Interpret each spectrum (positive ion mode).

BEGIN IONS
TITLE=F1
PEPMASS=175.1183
70.066 999 C4H8N+
71.064 41
72.082 40 C4H10N+
82.980 75
84.045 73 C4H6NO+
84.080 112 C5H10N+
84.960 114
86.060 58 C4H8NO+
87.046 61 C4H7O2+
91.054 64
98.060 289 C5H8NO+
98.975 164
102.969 42
110.008 40
110.096 57
112.077 94
112.991 79
113.071 144 C5H9N2O+
114.059 63
114.087 60
116.071 97 C5H10NO2+
127.087 42
128.106 53
130.096 143 C5H12N3O+
131.001 115
153.009 42
158.090 68
175.121 48 C6H15N4O2+ (precursor)
END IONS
[M+H]+ of C6H14N4O2; best candidate, uncertain: Arginine, NC(N)=NCCCC(N)C(=O)O. RT 0.3 min.
Structure candidates for C6H14N4O2 [M+H]+, most likely first: Arginine, NC(N)=NCCCC(N)C(=O)O (52%); 2-amino-5-(carbamoylamino)pentanamide, NC(=O)NCCCC(N)C(N)=O (3%); not listed (45%)

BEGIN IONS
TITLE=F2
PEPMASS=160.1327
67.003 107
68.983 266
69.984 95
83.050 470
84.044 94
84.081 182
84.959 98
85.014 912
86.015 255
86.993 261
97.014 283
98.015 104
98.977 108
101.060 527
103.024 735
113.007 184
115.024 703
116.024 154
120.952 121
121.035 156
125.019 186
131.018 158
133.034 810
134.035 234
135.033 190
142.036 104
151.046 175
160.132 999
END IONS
Tentative composition C8H18NO2+. Some main peaks are unassigned, so the spectrum may be mixed. RT 0.3 min.

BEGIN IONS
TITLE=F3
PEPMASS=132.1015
69.071 113 C5H9+
84.082 78 C5H10N+
86.096 999 C5H12N+
87.098 82
107.062 45
108.068 60
120.056 50
END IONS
Likely formula C6H13NO2 ([M+H]+, ion C6H14NO2+). RT 0.4 min.
Structure candidates for C6H13NO2 [M+H]+, most likely first: Isoleucine, CCC(C)C(N)C(=O)O (18%); Leucine, CC(C)CC(N)C(=O)O (8%); Norleucine, CCCCC(N)C(=O)O (5%); not listed (69%)

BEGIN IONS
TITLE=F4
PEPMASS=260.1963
84.044 81 C4H6NO+
84.081 999 C5H10N+
85.030 35
85.084 70
86.096 136 C5H12N+
100.024 31
102.056 37
108.044 36
110.067 39
116.071 37
127.047 40
129.102 104 C6H13N2O+
130.050 236 C5H8NO3+
130.086 166 C6H12NO2+
143.116 35
146.026 33
147.079 56 C5H11N2O3+
147.111 95 C6H15N2O2+
157.075 32
162.059 32
163.083 34
177.098 41
200.129 40 C10H18NO3+
202.095 40
205.098 35
226.145 36
243.168 54 C12H23N2O3+
246.086 95
END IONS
[M+H]+ of C12H25N3O3; probably H-Lys-Leu-OH, CC(C)CC(NC(=O)C(N)CCCCN)C(=O)O or a near isomer. Likely class: Carboxylic acids and derivatives. RT 0.4 min.

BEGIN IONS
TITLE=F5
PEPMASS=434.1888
112.039 43 C5H6NO2+
127.087 119 C6H11N2O+
129.101 48 C6H13N2O+
129.140 48 C7H17N2+
137.046 177
151.085 55
159.059 83 C6H11N2OS+
169.097 522 C8H13N2O2+
170.100 70
183.110 101 C4H15N4O4+
198.160 49 C10H20N3O+
201.069 378
202.070 42
216.095 50
235.056 84
240.170 65
257.197 62 C12H25N4O2+
267.182 41
272.140 97
289.172 71 C12H25N4O2S+
305.119 42
306.128 86
323.156 159
392.180 190 C15H30N5O3S2+
406.194 44 C16H32N5O3S2+
416.179 100 C17H30N5O3S2+
417.169 40
434.188 999 C17H32N5O4S2+ (precursor)
END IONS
Likely formula C17H31N5O4S2 ([M+H]+, ion C17H32N5O4S2+). This scan alone may not settle the call. RT 0.5 min.

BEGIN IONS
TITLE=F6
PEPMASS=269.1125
70.065 103 C4H8N+
84.046 78 C4H6NO+
84.081 274 C5H10N+
91.053 85 C7H7+
110.071 178
114.055 85 C5H8NO2+
116.069 74 C5H10NO2+
119.050 229 C8H7O+
120.080 183 C8H10N+
121.063 93 C8H9O+
123.044 430 C7H7O2+
130.083 109
135.030 162 C4H7O5+
136.075 999 C8H10NO+
137.045 272 C4H9O5+
137.076 68
147.043 185 C9H7O2+
150.055 68 C8H8NO2+
152.057 817 C4H10NO5+
153.059 76
160.076 113 C10H10NO+
163.122 135 C10H15N2+
165.054 296 C9H9O3+
166.085 116 C9H12NO2+
182.082 112 C9H12NO3+
189.138 77
253.152 69
267.171 98
END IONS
Tentatively Ser-Tyr, NC(CO)C(=O)NC(Cc1ccc(O)cc1)C(=O)O or a related isomer (C12H16N2O5, [M+H]+). RT 0.5 min.
Structure candidates for C12H16N2O5 [M+H]+, most likely first: Ser-Tyr, NC(CO)C(=O)NC(Cc1ccc(O)cc1)C(=O)O (56%); Tyrosyl-Serine, NC(Cc1ccc(O)cc1)C(=O)NC(CO)C(=O)O (4%); not listed (40%)

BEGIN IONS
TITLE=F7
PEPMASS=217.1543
67.055 74 C5H7+
70.065 184 C4H8N+
72.081 999 C4H10N+
84.045 118 C4H6NO+
84.080 595 C5H10N+
86.096 69 C5H12N+
91.054 200 C7H7+
93.072 56 C7H9+
97.076 152 C5H9N2+
110.071 125
116.070 201 C5H10NO2+
118.065 63 C8H8N+
120.081 130 C8H10N+
123.080 70 C8H11O+
125.071 262
129.102 65 C6H13N2O+
130.047 84
130.064 122
140.067 63
141.062 84
151.057 75
154.080 56
158.058 93
169.061 120
171.089 70
173.068 117
174.119 56
202.096 94
END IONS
Likely formula C10H20N2O3 ([M+H]+, ion C10H21N2O3+). RT 0.6 min.
Structure candidates for C10H20N2O3 [M+H]+, most likely first: 2-(2-aminopentanoylamino)-3-methylbutanoic acid, CCCC(N)C(=O)NC(C(=O)O)C(C)C (4%); 2-[[(2S)-2-amino-3-methylbutanoyl]amino]pentanoic acid, CCCC(NC(=O)C(N)C(C)C)C(=O)O (4%); Valylvaline, CC(C)C(N)C(=O)NC(C(=O)O)C(C)C (4%); not listed (88%)

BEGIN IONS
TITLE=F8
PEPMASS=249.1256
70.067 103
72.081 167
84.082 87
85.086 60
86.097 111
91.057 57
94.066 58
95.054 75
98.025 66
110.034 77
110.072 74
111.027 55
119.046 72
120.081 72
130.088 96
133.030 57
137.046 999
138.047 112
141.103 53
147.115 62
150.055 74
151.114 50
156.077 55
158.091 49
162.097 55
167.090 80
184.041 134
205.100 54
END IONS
By mass alone: 130.088 C6H12NO2+, 98.025 C4H4NO2+, 94.066 C6H8N+, 86.097 C5H12N+, 84.082 C5H10N+, 72.081 C4H10N+, 70.067 C4H8N+. Ranked ion formulas (unconfirmed): C13H17N2O3+ (78% of fragment height). RT 0.7 min.

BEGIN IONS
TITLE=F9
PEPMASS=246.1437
70.065 80 C4H8N+
72.081 147 C4H10N+
84.081 212 C5H10N+
85.040 115 C3H5N2O+
86.097 336 C5H12N+
87.056 175 C3H7N2O+
98.021 140
110.023 690 C5H4NO2+
110.067 117
112.021 145
113.106 578 C6H13N2+
114.057 76
119.086 81 C9H11+
120.081 134 C8H10N+
123.074 84
124.038 176 C6H6NO2+
129.101 159 C6H13N2O+
130.084 161
138.038 86
141.102 999 C7H13N2O+
146.062 76
155.116 82 C8H15N2O+
158.027 88
166.086 642 C9H12NO2+
184.043 308
187.108 166 C8H15N2O3+
200.132 104
212.091 82
END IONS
Tentatively Asn-Leu, CC(C)CC(NC(=O)C(N)CC(N)=O)C(=O)O or a related isomer (C10H19N3O4, [M+H]+). RT 0.7 min.
Structure candidates for C10H19N3O4 [M+H]+, most likely first: Asn-Leu, CC(C)CC(NC(=O)C(N)CC(N)=O)C(=O)O (53%); not listed (47%)

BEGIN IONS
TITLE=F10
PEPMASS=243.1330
70.064 90 C4H8N+
83.060 119 C4H7N2+
84.046 108 C4H6NO+
84.080 197 C5H10N+
86.098 131 C5H12N+
99.046 54 C5H7O2+
109.040 101 C5H5N2O+
109.063 61 C7H9O+
110.024 623 C5H4NO2+
110.070 117
113.108 249 C6H13N2+
114.065 63
116.053 53
120.079 75 C8H10N+
121.067 54
122.060 56 C7H8NO+
123.082 80 C8H11O+
127.050 999 C5H7N2O2+
136.078 82
138.053 61 C7H8NO2+
141.101 222 C7H13N2O+
149.058 68 C4H9N2O4+
151.120 59
155.117 63 C8H15N2O+
157.096 56 C7H13N2O2+
166.084 275
241.104 78
243.129 116
END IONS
Tentative composition C11H19N2O4+. RT 0.7 min.

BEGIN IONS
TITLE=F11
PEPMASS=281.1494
70.066 136 C4H8N+
72.081 341 C4H10N+
84.082 120 C5H10N+
86.098 82 C5H12N+
91.052 88 C2H7N2O2+
110.070 143
118.066 142 C8H8N+
120.078 78
123.044 98 C7H7O2+
129.100 131
130.062 113
130.086 92 C6H12NO2+
136.076 524 C8H10NO+
144.080 277 C10H10N+
146.059 999 C9H8NO+
148.112 83 C10H14N+
151.058 113
151.120 215
152.106 83 C9H14NO+
158.093 82
159.090 174 C10H11N2+
165.055 377 C9H9O3+
182.082 122 C9H12NO3+
188.070 502 C11H10NO2+
219.183 76
234.117 81
235.180 309
237.161 76 C13H21N2O2+
END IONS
Tentative composition C14H21N2O4+. RT 0.8 min.

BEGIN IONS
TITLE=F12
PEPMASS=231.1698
70.066 104 C4H8N+
84.044 85 C4H6NO+
84.081 130 C5H10N+
86.096 999 C5H12N+
87.100 66
91.055 66 C7H7+
95.084 52 C7H11+
107.050 105 C7H7O+
110.071 61
118.087 58 C5H12NO2+
120.079 80 C8H10N+
121.064 81 C8H9O+
175.118 100
END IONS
Likely formula C11H22N2O3 ([M+H]+, ion C11H23N2O3+). RT 1.0 min.
Structure candidates for C11H22N2O3 [M+H]+, most likely first: CCCCNCC(=O)NC(C(=O)O)C(C)C (6%); Leucylvaline, CC(C)CC(N)C(=O)NC(C(=O)O)C(C)C (4%); not listed (90%)

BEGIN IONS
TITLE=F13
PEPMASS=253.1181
84.083 80 C5H10N+
91.055 31
103.054 77 C8H7+
107.047 66 C7H7O+
120.081 999 C8H10N+
121.082 47
123.081 43 C8H11O+
131.048 33
132.084 41
144.080 55 C10H10N+
148.075 33
148.111 183 C10H14N+
152.071 50 C8H10NO2+
159.089 43
162.053 69
163.124 38
164.073 37
166.086 180 C9H12NO2+
251.176 35
END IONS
Tentatively Ser-phe, NC(CO)C(=O)NC(Cc1ccccc1)C(=O)O or a related isomer (C12H16N2O4, [M+H]+). RT 1.1 min.
Structure candidates for C12H16N2O4 [M+H]+, most likely first: Ser-phe, NC(CO)C(=O)NC(Cc1ccccc1)C(=O)O (38%); H-Phe-Ser-OH, NC(Cc1ccccc1)C(=O)NC(CO)C(=O)O (3%); not listed (59%)

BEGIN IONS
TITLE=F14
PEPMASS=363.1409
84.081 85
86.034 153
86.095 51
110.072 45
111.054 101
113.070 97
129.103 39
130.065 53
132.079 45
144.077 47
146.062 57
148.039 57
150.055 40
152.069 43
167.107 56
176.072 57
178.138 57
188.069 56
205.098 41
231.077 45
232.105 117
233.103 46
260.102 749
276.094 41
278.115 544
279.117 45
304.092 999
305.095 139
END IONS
By mass alone: 86.095 C5H12N+, 84.081 C5H10N+. Ranked ion formulas (unconfirmed): C14H23N2O9+ (88% of fragment height). RT 1.3 min.

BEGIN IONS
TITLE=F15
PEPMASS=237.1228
72.081 30
103.055 101 C8H7+
107.049 52 C7H7O+
120.081 999 C8H10N+
121.064 239 C8H9O+
121.083 76
131.048 44 C9H7O+
149.059 160 C9H9O2+
166.086 125 C9H12NO2+
220.131 55
END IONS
Likely formula C12H16N2O3 ([M+H]+, ion C12H17N2O3+). This scan alone may not settle the call. RT 1.3 min.
Structure candidates for C12H16N2O3 [M+H]+, most likely first: Ala-phe, CC(N)C(=O)NC(Cc1ccccc1)C(=O)O (25%); beta-Ala-Phe, NCCC(=O)NC(Cc1ccccc1)C(=O)O (5%); not listed (70%)

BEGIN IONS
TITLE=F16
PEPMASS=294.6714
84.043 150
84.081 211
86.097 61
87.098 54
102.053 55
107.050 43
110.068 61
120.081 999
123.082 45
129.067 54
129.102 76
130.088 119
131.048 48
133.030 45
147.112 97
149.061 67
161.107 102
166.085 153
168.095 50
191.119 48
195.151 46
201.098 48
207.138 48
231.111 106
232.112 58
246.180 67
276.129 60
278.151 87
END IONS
By mass alone: 86.097 C5H12N+, 84.081 C5H10N+. RT 1.5 min.

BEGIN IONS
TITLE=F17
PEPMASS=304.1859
72.082 70 C4H10N+
74.060 331 C3H8NO+
82.065 82 C5H8N+
84.045 142 C4H6NO+
84.082 121 C5H10N+
86.095 335 C5H12N+
100.075 999 C5H10NO+
101.074 209
110.061 230 C6H8NO+
120.080 117 C8H10N+
121.095 73
127.085 77 C6H11N2O+
130.086 82 C6H12NO2+
132.100 355 C6H14NO2+
137.109 98 C8H13N2+
145.096 601 C6H13N2O2+
146.061 117 C9H8NO+
146.080 91 C6H12NO3+
152.069 79 C8H10NO2+
154.084 80 C3H12N3O4+
169.134 109 C9H17N2O+
187.143 135 C9H19N2O2+
197.127 115 C10H17N2O2+
203.137 85 C9H19N2O3+
233.149 153 C10H21N2O4+
245.131 148
258.111 82
264.206 142
END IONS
Likely formula C13H25N3O5 ([M+H]+, ion C13H26N3O5+). This scan alone may not settle the call. RT 1.5 min.
Structure candidates for C13H25N3O5 [M+H]+, most likely first: Thr-Ala-Leu, CC(C)CC(NC(=O)C(C)NC(=O)C(N)C(C)O)C(=O)O (8%); Thr-Ala-Ile, CCC(C)C(NC(=O)C(C)NC(=O)C(N)C(C)O)C(=O)O (8%); not listed (84%)

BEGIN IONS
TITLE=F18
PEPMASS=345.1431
84.080 64 C5H10N+
91.055 147 C7H7+
110.071 68
111.053 58
119.048 92 C8H7O+
123.047 63
132.046 391 C8H6NO+
136.076 999 C8H10NO+
137.080 59
142.088 59 C7H12NO2+
145.054 69
148.043 67
150.052 82
186.094 50
203.083 111 C11H11N2O2+
215.119 51 C13H15N2O+
231.076 97 C12H11N2O3+
242.095 97
257.099 132
284.110 59
285.100 371
286.103 118
286.186 51
END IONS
Tentatively Tyr-Tyr, NC(Cc1ccc(O)cc1)C(=O)NC(Cc1ccc(O)cc1)C(=O)O or a related isomer (C18H20N2O5, [M+H]+). RT 1.6 min.
Structure candidates for C18H20N2O5 [M+H]+, most likely first: Tyr-Tyr, NC(Cc1ccc(O)cc1)C(=O)NC(Cc1ccc(O)cc1)C(=O)O (69%); not listed (31%)

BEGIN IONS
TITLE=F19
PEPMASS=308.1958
86.097 88 C5H12N+
95.050 90 C6H7O+
105.069 78 C8H9+
109.100 75 C8H13+
110.069 122
116.068 78
120.082 98 C8H10N+
121.028 206 C7H5O2+
137.106 926 C8H13N2+
138.055 91 C7H8NO2+
138.111 100
150.054 99 C8H8NO2+
151.040 165 C8H7O3+
152.070 74 C8H10NO2+
162.056 77 C9H8NO2+
162.090 71 C10H12NO+
178.051 84 C9H8NO3+
179.031 80
182.044 72
197.046 120
220.182 85 C13H22N3+
221.163 375 C13H21N2O+
222.169 115
223.028 67
264.206 506 C15H26N3O+
265.209 63
266.186 252 C14H24N3O2+
308.196 999 C16H26N3O3+ (precursor)
END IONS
Likely formula C16H25N3O3 ([M+H]+, ion C16H26N3O3+). This scan alone may not settle the call. RT 1.8 min.

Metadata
Sample origin: Mus musculus
Acquired on: maXis
Preparation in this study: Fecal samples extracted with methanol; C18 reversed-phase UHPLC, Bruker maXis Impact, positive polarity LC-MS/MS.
Extract: methanol
Method: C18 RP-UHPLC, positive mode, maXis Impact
Material: feces
Dataset: SEED Mouse Fecal
Repository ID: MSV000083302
